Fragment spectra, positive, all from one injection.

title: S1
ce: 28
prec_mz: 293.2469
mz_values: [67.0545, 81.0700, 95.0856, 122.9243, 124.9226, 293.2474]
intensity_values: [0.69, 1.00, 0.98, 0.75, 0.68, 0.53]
Ion C19H33O2+, likely [M+H]+ of C19H32O2; structure open. Confidence 0.77.
Fragment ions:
  67.0545 C5H7+
  81.0700 C6H9+
  95.0856 C7H11+ (loss of C12H22O2)
  293.2474 precursor

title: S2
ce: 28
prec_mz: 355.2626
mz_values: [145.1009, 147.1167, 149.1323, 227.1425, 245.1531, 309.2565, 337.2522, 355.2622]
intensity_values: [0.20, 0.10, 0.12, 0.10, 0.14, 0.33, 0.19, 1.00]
Composition C24H35O2+; not identified further. Confidence 1.00.
Fragment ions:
  145.1009 C11H13+
  147.1167 C11H15+
  149.1323 C11H17+
  227.1425 C16H19O+ (loss of C8H16O)
  245.1531 C16H21O2+ (loss of C8H14)
  337.2522 C24H33O+ (loss of H2O)
  355.2622 precursor

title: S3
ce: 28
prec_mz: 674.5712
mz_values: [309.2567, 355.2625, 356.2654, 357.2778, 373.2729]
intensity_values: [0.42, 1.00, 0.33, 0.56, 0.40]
Tentative composition C42H76NO5+. Confidence 0.53.
Fragment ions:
  309.2567 C23H33+
  355.2625 C24H35O2+
  357.2778 C24H37O2+
  373.2729 C24H37O3+
Chance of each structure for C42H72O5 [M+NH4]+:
  CCCCCCCCC=CCCCCCCCC(=O)OC1CCC2(C)C(C1)CC(O)C1C2CCC2(C)C(C(C)CCC(=O)O)CCC12 (in silico): 0.13
  something else: 0.87

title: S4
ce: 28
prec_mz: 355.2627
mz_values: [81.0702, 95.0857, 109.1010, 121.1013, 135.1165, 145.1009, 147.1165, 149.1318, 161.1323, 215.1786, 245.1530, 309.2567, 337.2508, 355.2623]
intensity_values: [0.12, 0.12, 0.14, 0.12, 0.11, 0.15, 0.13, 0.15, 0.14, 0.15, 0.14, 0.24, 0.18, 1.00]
Tentatively 12-Ketolithocholic acid, CC(CCC(=O)O)C1CCC2C3CCC4CC(O)CCC4(C)C3CC(=O)C12C (C24H38O4, [M+H-2H2O]+). Class: Steroids and steroid derivatives. Confidence 0.65.
Fragment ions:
  81.0702 C6H9+
  95.0857 C7H11+
  109.1010 C8H13+
  121.1013 C9H13+
  135.1165 C10H15+
  145.1009 C11H13+
  147.1165 C11H15+
  149.1318 C11H17+
  161.1323 C12H17+ (loss of C12H18O2)
  215.1786 C16H23+ (loss of C8H12O2)
  245.1530 C16H21O2+ (loss of C8H14)
  309.2567 C23H33+ (loss of CH2O2)
  355.2623 precursor
Chance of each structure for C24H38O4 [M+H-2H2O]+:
  12-Ketolithocholic acid, CC(CCC(=O)O)C1CCC2C3CCC4CC(O)CCC4(C)C3CC(=O)C12C: 0.65
  something else: 0.35

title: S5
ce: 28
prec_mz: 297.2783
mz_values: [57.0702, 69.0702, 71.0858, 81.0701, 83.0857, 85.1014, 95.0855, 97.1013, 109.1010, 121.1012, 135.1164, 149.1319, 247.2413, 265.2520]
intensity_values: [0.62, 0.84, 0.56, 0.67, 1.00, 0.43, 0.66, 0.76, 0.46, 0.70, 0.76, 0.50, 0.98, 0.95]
A weak lead: FA 18:1 methyl ester, C19H36O2, [M+H]+. Confidence 0.63.
Fragment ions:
  57.0702 C4H9+
  69.0702 C5H9+
  71.0858 C5H11+
  81.0701 C6H9+
  83.0857 C6H11+
  85.1014 C6H13+
  95.0855 C7H11+
  97.1013 C7H13+
  109.1010 C8H13+ (loss of C11H24O2)
  121.1012 C9H13+ (loss of C10H24O2)
  135.1164 C10H15+ (loss of C9H22O2)
  149.1319 C11H17+ (loss of C8H20O2)
  247.2413 C18H31+ (loss of CH6O2)
  265.2520 C18H33O+ (loss of CH4O)

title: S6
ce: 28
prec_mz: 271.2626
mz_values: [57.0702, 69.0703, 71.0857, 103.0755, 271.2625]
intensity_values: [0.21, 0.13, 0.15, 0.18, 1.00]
Ion C17H35O2+, likely [M+H]+ of C17H34O2; structure open. Confidence 0.82.
Fragment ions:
  57.0702 C4H9+
  69.0703 C5H9+
  71.0857 C5H11+
  103.0755 C5H11O2+ (loss of C12H24)
  271.2625 precursor
Chance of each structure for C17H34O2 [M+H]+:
  Methyl hexadecanoate, CCCCCCCCCCCCCCCC(=O)OC: 0.27
  something else: 0.73

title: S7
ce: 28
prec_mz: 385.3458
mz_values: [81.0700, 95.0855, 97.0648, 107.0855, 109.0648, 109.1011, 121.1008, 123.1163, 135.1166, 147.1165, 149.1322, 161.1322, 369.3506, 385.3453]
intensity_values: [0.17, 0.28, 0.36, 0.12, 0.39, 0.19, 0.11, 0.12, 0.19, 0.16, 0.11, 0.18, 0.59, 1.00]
Composition C27H45O+; not identified further. Class: Steroids and steroid derivatives. Confidence 1.00.
Fragment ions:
  81.0700 C6H9+
  95.0855 C7H11+
  97.0648 C6H9O+
  107.0855 C8H11+
  109.0648 C7H9O+
  109.1011 C8H13+
  121.1008 C9H13+
  123.1163 C9H15+
  135.1166 C10H15+
  147.1165 C11H15+
  149.1322 C11H17+
  161.1322 C12H17+
  385.3453 precursor

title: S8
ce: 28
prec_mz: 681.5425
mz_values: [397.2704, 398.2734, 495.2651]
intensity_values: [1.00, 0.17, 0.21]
Tentatively CCCCCCCCCCCCCCCCCC(=O)OC1CCC2(C)C(CCC3C2CC(O)C2(C)C(C(C)CCC(=O)O)CCC32)C1 or a related isomer (C42H74O5, [M+Na]+). Confidence 0.64.
Fragment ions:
  397.2704 C24H38NaO3+
Chance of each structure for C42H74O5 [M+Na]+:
  CCCCCCCCCCCCCCCCCC(=O)OC1CCC2(C)C(CCC3C2CC(O)C2(C)C(C(C)CCC(=O)O)CCC32)C1: 0.24
  something else: 0.76

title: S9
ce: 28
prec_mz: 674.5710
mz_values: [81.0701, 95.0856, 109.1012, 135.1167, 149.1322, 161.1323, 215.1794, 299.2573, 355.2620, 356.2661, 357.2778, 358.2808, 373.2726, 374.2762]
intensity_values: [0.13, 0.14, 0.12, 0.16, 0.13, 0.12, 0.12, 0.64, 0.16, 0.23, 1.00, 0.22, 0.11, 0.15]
Ion C42H76NO5+, likely [M+NH4]+ of C42H72O5; structure open. Class: Steroids and steroid derivatives. Confidence 0.88.
Fragment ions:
  81.0701 C6H9+
  95.0856 C7H11+
  109.1012 C8H13+
  135.1167 C10H15+
  149.1322 C11H17+
  161.1323 C12H17+
  215.1794 C16H23+
  299.2573 C18H35O3+
  355.2620 C24H35O2+
  357.2778 C24H37O2+
  373.2726 C24H37O3+
Chance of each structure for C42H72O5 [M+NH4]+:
  CCCCCCCCC=CCCCCCCCC(=O)OC1CC2CC(O)CCC2(C)C2CCC3(C)C(C(C)CCC(=O)O)CCC3C12: 0.16
  CCCCCCCCC=CCCCCCCCC(=O)OC1CCC2(C)C(C1)CC(O)C1C2CCC2(C)C(C(C)CCC(=O)O)CCC12 (in silico): 0.06
  something else: 0.78

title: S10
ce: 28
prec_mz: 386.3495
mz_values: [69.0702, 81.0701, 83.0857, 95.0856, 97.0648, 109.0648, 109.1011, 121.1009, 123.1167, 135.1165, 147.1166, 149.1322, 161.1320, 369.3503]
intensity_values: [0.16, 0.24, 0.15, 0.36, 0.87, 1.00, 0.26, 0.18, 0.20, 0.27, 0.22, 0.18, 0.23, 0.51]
Tentatively Vitamin D3, C=C1CCC(O)CC1=CC=C1CCCC2(C)C1CCC2C(C)CCCC(C)C or a related isomer (C27H44O, [M+H]+). Class: Steroids and steroid derivatives. What was isolated is the M+1 isotope of that ion. Confidence 0.63.

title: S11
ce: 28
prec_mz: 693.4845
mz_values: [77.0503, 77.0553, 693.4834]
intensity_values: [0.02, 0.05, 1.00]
Composition C42H70KO5+; not identified further. Another ion of the same compound would help confirm this.

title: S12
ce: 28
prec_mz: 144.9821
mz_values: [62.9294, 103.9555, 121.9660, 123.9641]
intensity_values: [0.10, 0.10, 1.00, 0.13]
Reads as inorganic or metal-containing ion. Confidence 0.80.

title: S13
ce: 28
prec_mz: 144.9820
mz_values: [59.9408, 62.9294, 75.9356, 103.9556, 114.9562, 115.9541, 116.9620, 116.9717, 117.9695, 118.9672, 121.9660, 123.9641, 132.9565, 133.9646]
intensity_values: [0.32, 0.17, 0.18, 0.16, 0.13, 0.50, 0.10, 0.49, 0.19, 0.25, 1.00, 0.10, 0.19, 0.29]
Reads as inorganic or metal-containing ion. Confidence 0.80.

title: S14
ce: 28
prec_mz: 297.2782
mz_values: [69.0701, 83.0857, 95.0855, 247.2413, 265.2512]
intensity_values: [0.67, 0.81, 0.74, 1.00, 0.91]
Ion C19H37O2+, likely [M+H]+ of C19H36O2; structure open. Class: Fatty Acyls. Confidence 0.94.
Fragment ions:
  69.0701 C5H9+
  83.0857 C6H11+
  95.0855 C7H11+
  247.2413 C18H31+ (loss of CH6O2)

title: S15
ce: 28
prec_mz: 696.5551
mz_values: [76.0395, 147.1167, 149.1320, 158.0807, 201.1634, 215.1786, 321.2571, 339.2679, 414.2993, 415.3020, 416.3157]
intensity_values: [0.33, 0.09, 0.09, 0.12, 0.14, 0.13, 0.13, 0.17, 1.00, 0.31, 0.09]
Tentative composition C44H74NO5+. Confidence 0.81.
Fragment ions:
  76.0395 C2H6NO2+
  147.1167 C11H15+
  149.1320 C11H17+
  158.0807 C7H12NO3+
  201.1634 C15H21+
  215.1786 C16H23+
  321.2571 C24H33+
  339.2679 C24H35O+
  414.2993 C26H40NO3+
  416.3157 C26H42NO3+

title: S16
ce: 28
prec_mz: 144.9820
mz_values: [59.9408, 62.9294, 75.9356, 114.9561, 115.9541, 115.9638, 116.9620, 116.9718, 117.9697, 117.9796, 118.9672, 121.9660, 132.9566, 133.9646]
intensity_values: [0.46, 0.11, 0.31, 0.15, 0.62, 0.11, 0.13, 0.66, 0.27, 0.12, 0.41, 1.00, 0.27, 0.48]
Reads as inorganic or metal-containing ion. Confidence 0.80.

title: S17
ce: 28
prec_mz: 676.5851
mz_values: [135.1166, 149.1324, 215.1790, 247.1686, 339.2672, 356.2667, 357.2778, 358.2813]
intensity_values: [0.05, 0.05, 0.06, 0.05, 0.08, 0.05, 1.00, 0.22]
Ion C42H78NO5+, likely [M+NH4]+ of C42H74O5; structure open. This scan alone may not settle the call. Confidence 0.75.
Fragment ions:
  135.1166 C10H15+
  149.1324 C11H17+
  215.1790 C16H23+
  247.1686 C16H23O2+
  339.2672 C24H35O+
  357.2778 C24H37O2+

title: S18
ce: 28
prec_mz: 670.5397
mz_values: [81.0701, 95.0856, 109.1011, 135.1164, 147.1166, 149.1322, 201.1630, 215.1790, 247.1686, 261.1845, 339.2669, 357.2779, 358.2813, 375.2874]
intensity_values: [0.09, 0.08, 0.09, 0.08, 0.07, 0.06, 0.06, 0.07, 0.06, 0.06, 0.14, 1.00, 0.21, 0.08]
Ion C42H72NO5+, likely [M+NH4]+ of C42H68O5; structure open. This scan alone may not settle the call. Confidence 0.87.
Fragment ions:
  81.0701 C6H9+
  95.0856 C7H11+
  109.1011 C8H13+
  135.1164 C10H15+
  147.1166 C11H15+
  149.1322 C11H17+
  201.1630 C15H21+
  215.1790 C16H23+
  247.1686 C16H23O2+
  261.1845 C17H25O2+
  357.2779 C24H37O2+
Chance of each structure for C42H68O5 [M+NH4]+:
  CCCCCC=CCC=CCCCCCCCC(=O)OC1CCC2(C)C(CCC3C2CC(=O)C2(C)C(C(C)CCC(=O)O)CCC32)C1 (in silico): 0.13
  something else: 0.87
